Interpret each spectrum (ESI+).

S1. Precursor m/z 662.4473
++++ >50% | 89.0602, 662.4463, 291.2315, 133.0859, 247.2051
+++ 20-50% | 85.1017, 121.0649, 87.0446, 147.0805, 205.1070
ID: [M+NH4]+ of C34H60O11; best candidate, uncertain: CCCCCCCCCc1ccc(OCCOCCOCCOCCOCCOCCOCCOCCOCCC(=O)O)cc1. Eluted at 335 s.
Structure candidates for C34H60O11 [M+NH4]+, most likely first: CCCCCCCCCc1ccc(OCCOCCOCCOCCOCCOCCOCCOCCOCCC(=O)O)cc1 (0.56) | CCCCCCCCCc1ccc(OCCOCCOCCOCCOCCOCCOCCOCCOCC(=O)OC)cc1 (0.05) | CCCCCCCCc1ccc(OCCOCCOCCOCCOCCOCCOCCOCCOCCOCC=O)cc1 (0.03) | other (0.36)
Fragment ions: 85.1017 C6H13+ | 87.0446 C4H7O2+ | 89.0602 C4H9O2+ | 121.0649 C8H9O+ | 133.0859 C6H13O3+ | 147.0805 C10H11O+ | 205.1070 C9H17O5+ | 291.2315 C19H31O2+ | 662.4463 precursor

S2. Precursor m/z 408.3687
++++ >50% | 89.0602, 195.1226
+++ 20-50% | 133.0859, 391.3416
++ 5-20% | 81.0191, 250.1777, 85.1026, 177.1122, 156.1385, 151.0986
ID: Tentatively 2-[2-[2-(2-tetradecoxyethoxy)ethoxy]ethoxy]ethanol, CCCCCCCCCCCCCCOCCOCCOCCOCCO or a related isomer (C22H46O5, [M+NH4]+). Eluted at 347 s.
Structure candidates for C22H46O5 [M+NH4]+, most likely first: 2-[2-[2-(2-tetradecoxyethoxy)ethoxy]ethoxy]ethanol, CCCCCCCCCCCCCCOCCOCCOCCOCCO (0.67) | other (0.33)
Fragment ions: 81.0191 CH5O4+ | 156.1385 C9H18NO+ | 195.1226 C8H19O5+ | 391.3416 C22H47O5+

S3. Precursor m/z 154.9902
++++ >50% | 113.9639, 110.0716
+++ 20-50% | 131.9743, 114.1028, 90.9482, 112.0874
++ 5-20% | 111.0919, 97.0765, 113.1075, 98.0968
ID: Likely iron adduct ion: FeC4H7N2O+. Eluted at 339 s.

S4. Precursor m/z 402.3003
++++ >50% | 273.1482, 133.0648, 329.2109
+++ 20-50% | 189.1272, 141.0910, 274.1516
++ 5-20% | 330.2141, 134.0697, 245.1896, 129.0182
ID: Ranked ion formulas (unconfirmed): C25H40NO3+ (score 0.87, explains 64%). Top candidate: [M+H]+ of C25H39NO3. Assuming C25H40NO3+: peaks explained: 329.2109 C21H29O3+, 273.1482 C17H21O3+, 245.1896 C17H25O+, 189.1272 C13H17O+, 141.0910 C8H13O2+, 133.0648 C9H9O+. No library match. Eluted at 342 s.

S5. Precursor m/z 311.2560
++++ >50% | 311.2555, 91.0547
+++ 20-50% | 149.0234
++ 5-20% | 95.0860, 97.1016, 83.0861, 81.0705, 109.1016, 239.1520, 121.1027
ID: Tentative composition C17H36NaO3+. Eluted at 336 s.

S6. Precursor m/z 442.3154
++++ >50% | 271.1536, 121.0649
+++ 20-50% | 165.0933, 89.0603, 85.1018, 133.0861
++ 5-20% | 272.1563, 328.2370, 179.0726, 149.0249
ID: C24H44NO6+; most likely C24H40O6 as [M+NH4]+. No structure assigned. Eluted at 338 s.
Fragment ions: 85.1018 C6H13+ | 121.0649 C8H9O+ | 179.0726 C13H9N+• | 271.1536 C14H23O5+

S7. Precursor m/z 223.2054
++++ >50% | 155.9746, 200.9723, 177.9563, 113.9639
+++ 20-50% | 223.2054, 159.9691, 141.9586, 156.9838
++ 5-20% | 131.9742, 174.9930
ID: C15H27O+; most likely C15H26O as [M+H]+. No structure assigned. Much of the strong signal is not assigned to this ion. Eluted at 337 s.

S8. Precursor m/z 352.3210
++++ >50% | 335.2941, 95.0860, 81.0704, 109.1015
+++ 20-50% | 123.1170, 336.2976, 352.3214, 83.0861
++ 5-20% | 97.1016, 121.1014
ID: Tentatively the lipid FA 22:3 (C22H38O2, [M+NH4]+). Eluted at 338 s.
Fragment ions: 81.0704 C6H9+ | 83.0861 C6H11+ | 95.0860 C7H11+ | 97.1016 C7H13+ | 109.1015 C8H13+ | 121.1014 C9H13+ | 123.1170 C9H15+ | 335.2941 C22H39O2+ | 352.3214 precursor

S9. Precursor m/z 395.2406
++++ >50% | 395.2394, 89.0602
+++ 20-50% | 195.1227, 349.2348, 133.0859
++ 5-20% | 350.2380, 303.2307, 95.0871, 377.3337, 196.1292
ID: Tentative composition C20H36NaO6+. This scan alone may not settle the call. Eluted at 339 s.
Fragment ions: 89.0602 C4H9O2+ | 133.0859 C6H13O3+ | 195.1227 C8H19O5+ | 303.2307 C18H32NaO2+ | 349.2348 C19H34NaO4+ | 395.2394 precursor

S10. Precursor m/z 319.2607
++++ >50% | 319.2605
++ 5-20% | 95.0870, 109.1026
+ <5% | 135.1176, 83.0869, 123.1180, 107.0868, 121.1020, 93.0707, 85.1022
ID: Tentative composition C19H36NaO2+. Eluted at 343 s.

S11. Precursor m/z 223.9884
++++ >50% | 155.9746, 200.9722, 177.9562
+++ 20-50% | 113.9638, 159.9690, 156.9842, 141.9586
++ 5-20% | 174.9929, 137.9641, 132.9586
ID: Reads as inorganic or metal-containing ion. Eluted at 343 s.

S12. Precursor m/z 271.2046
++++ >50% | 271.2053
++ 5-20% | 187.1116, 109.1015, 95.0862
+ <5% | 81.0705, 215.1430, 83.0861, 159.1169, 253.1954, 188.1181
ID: Tentative composition C19H27O+. Eluted at 336 s.
Fragment ions: 81.0705 C6H9+ | 83.0861 C6H11+ | 95.0862 C7H11+ | 109.1015 C8H13+ | 159.1169 C12H15+ | 187.1116 C13H15O+ | 215.1430 C15H19O+ | 253.1954 C19H25+ | 271.2053 precursor

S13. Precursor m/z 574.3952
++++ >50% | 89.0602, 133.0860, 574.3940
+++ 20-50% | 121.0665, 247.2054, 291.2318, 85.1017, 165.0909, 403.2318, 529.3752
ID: Tentative composition C30H56NO9+. Eluted at 335 s.
Fragment ions: 85.1017 C6H13+ | 89.0602 C4H9O2+ | 133.0860 C6H13O3+ | 165.0909 C10H13O2+ | 247.2054 C17H27O+ | 291.2318 C19H31O2+ | 529.3752 C29H53O8+ | 574.3940 precursor

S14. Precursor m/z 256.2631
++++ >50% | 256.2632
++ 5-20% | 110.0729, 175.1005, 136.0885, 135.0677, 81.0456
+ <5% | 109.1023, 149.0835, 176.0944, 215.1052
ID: The ion is C16H34NO+. This scan alone may not settle the call. Eluted at 346 s.

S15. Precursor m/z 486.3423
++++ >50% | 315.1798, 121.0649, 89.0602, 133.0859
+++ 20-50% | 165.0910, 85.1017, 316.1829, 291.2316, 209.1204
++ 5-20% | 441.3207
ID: Tentative composition C26H48NO7+. Eluted at 338 s.
Fragment ions: 85.1017 C6H13+ | 121.0649 C8H9O+ | 165.0910 C10H13O2+ | 209.1204 C15H15N+• | 291.2316 C19H31O2+ | 315.1798 C16H27O6+ | 441.3207 C25H45O6+

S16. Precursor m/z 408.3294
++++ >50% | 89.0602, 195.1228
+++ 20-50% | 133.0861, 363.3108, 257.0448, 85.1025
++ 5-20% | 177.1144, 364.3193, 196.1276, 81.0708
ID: Tentatively 2-[2-[2-(2-dodecoxyethoxy)ethoxy]ethoxy]ethyl formate, CCCCCCCCCCCCOCCOCCOCCOCCOC=O or a related isomer (C21H42O6, [M+NH4]+). Eluted at 343 s.
Structure candidates for C21H42O6 [M+NH4]+, most likely first: 2-[2-[2-(2-dodecoxyethoxy)ethoxy]ethoxy]ethyl formate, CCCCCCCCCCCCOCCOCCOCCOCCOC=O (0.53) | other (0.47)
Fragment ions: 81.0708 C6H9+ | 195.1228 C8H19O5+ | 363.3108 C20H43O5+

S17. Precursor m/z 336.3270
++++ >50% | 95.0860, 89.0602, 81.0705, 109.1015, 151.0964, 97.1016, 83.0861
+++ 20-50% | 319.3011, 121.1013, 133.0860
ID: Tentative composition C22H42NO+. Eluted at 335 s.
Fragment ions: 81.0705 C6H9+ | 83.0861 C6H11+ | 95.0860 C7H11+ | 97.1016 C7H13+ | 109.1015 C8H13+ | 121.1013 C9H13+ | 319.3011 C22H39O+

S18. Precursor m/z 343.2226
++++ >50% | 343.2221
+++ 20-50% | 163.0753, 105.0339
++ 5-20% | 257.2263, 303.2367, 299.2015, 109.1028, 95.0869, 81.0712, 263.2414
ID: Tentative composition C17H31N2O5+. This scan alone may not settle the call. Eluted at 337 s.

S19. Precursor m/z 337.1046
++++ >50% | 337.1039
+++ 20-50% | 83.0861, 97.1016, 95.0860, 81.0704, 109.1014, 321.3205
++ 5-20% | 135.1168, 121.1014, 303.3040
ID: Tentative composition C18H18NaO5+. This scan alone may not settle the call. Eluted at 340 s.
Fragment ions: 81.0704 C6H9+ | 83.0861 C6H11+ | 95.0860 C7H11+ | 97.1016 C7H13+ | 109.1014 C8H13+ | 121.1014 C9H13+ | 135.1168 C10H15+ | 337.1039 precursor

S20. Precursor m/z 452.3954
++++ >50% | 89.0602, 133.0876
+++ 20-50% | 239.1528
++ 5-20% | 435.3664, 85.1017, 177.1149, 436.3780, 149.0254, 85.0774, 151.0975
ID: The ion is C24H54NO6+. This scan alone may not settle the call. Eluted at 348 s.

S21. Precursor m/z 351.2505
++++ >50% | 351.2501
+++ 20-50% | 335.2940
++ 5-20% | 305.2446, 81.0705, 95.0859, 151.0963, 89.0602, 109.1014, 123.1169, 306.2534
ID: C19H36NaO4+; most likely C19H36O4 as [M+Na]+. No structure assigned. Eluted at 340 s.
Fragment ions: 81.0705 C6H9+ | 95.0859 C7H11+ | 109.1014 C8H13+ | 123.1169 C9H15+ | 151.0963 C6H15O4+ | 305.2446 C18H34NaO2+ | 351.2501 precursor

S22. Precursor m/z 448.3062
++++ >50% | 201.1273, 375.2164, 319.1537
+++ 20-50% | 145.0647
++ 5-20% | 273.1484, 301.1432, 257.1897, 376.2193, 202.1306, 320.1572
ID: Ranked ion formulas (unconfirmed): C26H42NO5+ (score 0.66, explains 61%). Assuming C26H42NO5+: fragment formulas: 375.2164 C22H31O5+, 319.1537 C18H23O5+, 273.1484 C17H21O3+, 257.1897 C18H25O+, 201.1273 C14H17O+, 145.0647 C10H9O+. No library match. Eluted at 337 s.

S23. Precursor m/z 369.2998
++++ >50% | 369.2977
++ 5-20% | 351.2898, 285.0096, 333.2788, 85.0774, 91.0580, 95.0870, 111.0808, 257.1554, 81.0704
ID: Losses from the precursor: H2O to 351.2898, 2 H2O to 333.2788. Fragments with one fitting formula: 111.0808 C7H11O+, 81.0704 C6H9+. No confident formula. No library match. Eluted at 347 s.

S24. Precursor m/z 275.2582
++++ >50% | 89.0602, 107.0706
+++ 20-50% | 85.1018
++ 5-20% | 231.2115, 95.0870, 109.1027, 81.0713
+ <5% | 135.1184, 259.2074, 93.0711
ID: C16H35O3+; most likely C16H34O3 as [M+H]+. No structure assigned. This scan alone may not settle the call. Eluted at 335 s.
Structure candidates for C16H34O3 [M+H]+, most likely first: 2-(2-dodecoxyethoxy)ethanol, CCCCCCCCCCCCOCCOCCO (0.35) | other (0.65)
Fragment ions: 85.1018 C6H13+ | 107.0706 C4H11O3+

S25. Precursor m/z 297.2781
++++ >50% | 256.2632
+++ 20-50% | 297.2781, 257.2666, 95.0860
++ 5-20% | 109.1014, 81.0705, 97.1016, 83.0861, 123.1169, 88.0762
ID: C19H37O2+; most likely C19H36O2 as [M+H]+. No structure assigned. Much of the strong signal is not assigned to this ion. Eluted at 342 s.

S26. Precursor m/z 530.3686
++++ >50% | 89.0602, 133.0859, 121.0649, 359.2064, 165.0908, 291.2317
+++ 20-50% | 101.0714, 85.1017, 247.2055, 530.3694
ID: Ranked ion formulas (unconfirmed): C28H52NO8+ (score 0.67, explains 74%). Assuming C28H52NO8+: fragments: 359.2064 C18H31O7+, 291.2317 C19H31O2+, 247.2055 C17H27O+, 165.0908 C10H13O2+, 121.0649 C8H9O+, 85.1017 C6H13+. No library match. Eluted at 337 s.

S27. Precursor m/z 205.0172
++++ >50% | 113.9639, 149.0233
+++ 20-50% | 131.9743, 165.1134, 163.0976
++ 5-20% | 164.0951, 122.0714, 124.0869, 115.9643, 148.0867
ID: Likely iron adduct ion: FeC7H9N4+. Eluted at 345 s.

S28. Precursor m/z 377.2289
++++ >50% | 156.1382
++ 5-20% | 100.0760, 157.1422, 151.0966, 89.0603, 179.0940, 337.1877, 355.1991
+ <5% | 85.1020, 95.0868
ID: Tentative composition C20H34NaO5+. This ion alone may not settle the call. Much of the strong signal is not assigned to this ion. Eluted at 347 s.

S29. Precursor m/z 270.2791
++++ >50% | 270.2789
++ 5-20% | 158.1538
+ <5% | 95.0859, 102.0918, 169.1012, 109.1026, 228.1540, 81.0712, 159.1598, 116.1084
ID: C17H36NO+; most likely C17H35NO as [M+H]+. No structure assigned. Eluted at 345 s.
Structure candidates for C17H35NO [M+H]+, most likely first: N-octylnonanamide, CCCCCCCCNC(=O)CCCCCCCC (0.27) | 7-methyl-N-octyloctanamide, CCCCCCCCNC(=O)CCCCCC(C)C (0.04) | other (0.69)
Fragment ions: 95.0859 C7H11+ | 102.0918 C5H12NO+ | 158.1538 C9H20NO+ | 270.2789 precursor

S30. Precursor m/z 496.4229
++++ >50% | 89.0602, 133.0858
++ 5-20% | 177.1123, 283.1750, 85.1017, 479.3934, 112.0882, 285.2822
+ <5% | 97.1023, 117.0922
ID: Tentatively 3,6,9,12,15,18-Hexaoxadotriacontan-1-ol, CCCCCCCCCCCCCCOCCOCCOCCOCCOCCOCCO or a related isomer (C26H54O7, [M+NH4]+). Class: Organooxygen compounds. Eluted at 347 s.
Structure candidates for C26H54O7 [M+NH4]+, most likely first: 3,6,9,12,15,18-Hexaoxadotriacontan-1-ol, CCCCCCCCCCCCCCOCCOCCOCCOCCOCCOCCO (0.58) | other (0.42)
Fragment ions: 85.1017 C6H13+ | 283.1750 C12H27O7+ | 479.3934 C26H55O7+

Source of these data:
Listed for the study as a whole: Homo sapiens, environmental samples
Instrument: Orbitrap (Q-Exactive)
Preparation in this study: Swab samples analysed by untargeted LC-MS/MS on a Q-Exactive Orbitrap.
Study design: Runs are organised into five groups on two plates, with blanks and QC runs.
Material: swab
Repository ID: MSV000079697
